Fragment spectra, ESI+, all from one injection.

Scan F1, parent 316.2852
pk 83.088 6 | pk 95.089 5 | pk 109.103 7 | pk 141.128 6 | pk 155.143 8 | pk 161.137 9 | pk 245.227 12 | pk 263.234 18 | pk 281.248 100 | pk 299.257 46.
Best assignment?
Best ion formula, uncertain: C18H38NO3+. This ion alone may not settle the call. Estimated probability 0.53. RT = 65 s.
Fragment ions: 141.128: C9H17O+ | 155.143: C10H19O+ | 245.227: C18H29+ loss of H9NO3 | 281.248: C18H33O2+ loss of H2O + NH3 | 299.257: C18H35O3+ loss of NH3

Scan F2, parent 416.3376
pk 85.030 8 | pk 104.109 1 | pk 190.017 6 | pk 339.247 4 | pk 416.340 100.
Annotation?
Best ion formula, uncertain: C23H46NO5+. RT = 66 s

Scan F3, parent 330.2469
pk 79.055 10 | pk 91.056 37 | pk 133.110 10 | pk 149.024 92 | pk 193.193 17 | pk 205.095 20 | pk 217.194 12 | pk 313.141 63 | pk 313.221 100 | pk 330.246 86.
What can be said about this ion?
Precursor loses NH3 to 313.221. Fragments with one fitting formula: 79.055 C6H7+. Formula: undetermined. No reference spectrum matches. RT = 65 s

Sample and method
Study organism: Homo sapiens/Rattus norvegicus
Method: QTOF positive mode
Title: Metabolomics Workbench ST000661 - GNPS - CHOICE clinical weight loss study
